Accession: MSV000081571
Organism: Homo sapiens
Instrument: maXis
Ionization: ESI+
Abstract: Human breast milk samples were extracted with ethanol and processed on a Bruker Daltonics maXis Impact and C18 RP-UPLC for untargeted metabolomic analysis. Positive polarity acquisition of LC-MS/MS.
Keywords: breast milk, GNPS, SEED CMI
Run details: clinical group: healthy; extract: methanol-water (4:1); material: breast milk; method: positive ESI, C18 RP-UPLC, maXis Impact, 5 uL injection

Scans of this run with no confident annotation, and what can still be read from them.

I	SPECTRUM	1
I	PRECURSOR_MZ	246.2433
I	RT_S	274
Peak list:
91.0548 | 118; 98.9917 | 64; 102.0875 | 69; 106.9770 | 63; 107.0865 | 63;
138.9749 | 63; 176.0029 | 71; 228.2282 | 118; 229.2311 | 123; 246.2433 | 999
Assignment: Composition C14H32NO2+; not identified further. A better scan would help confirm this.

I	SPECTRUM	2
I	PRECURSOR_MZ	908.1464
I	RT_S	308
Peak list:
183.1472 | 333; 198.1235 | 251 C9H16N3O2+; 203.1212 | 275; 211.1446 | 408; 226.1185 | 999;
233.1276 | 199; 282.1787 | 195; 323.1674 | 370; 327.1665 | 232; 340.1596 | 197
Assignment: Best ion formula, uncertain: C29H42N7NaO17P3S+.
Candidates for C29H42N7O17P3S [M+Na]+, with the chance of each: 47% Phenylacetyl-CoA, CC(C)(COP(=O)(O)OP(=O)(O)OCC1OC(n2cnc3c(N)ncnc32)C(O)C1OP(=O)(O)O)C(O)C(=O)NCCC(=O)NCCSC(=O)Cc1ccccc1 | 53% something else

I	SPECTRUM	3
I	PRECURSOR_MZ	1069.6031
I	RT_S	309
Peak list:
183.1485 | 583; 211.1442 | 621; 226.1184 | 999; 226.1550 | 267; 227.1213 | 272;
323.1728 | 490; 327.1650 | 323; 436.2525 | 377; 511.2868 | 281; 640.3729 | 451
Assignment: No annotation.
